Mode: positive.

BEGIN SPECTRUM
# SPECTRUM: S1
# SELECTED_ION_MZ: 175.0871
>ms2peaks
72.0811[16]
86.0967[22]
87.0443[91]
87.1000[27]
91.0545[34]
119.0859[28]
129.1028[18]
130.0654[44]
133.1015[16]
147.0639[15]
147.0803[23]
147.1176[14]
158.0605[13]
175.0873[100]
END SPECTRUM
Best ion formula, uncertain: C10H11N2O+. This scan alone may not settle the call. Energy setting: 30.

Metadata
Acquired on: Thermo Orbitrap Exploris 480
Material: feces
Extract: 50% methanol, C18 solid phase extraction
Clinical group: healthy control
Sample metadata: chromatography: Reversed phase; CORTECS UPLC T3 (50 x 2.1mm, 1.6um); condition: Control
Dataset: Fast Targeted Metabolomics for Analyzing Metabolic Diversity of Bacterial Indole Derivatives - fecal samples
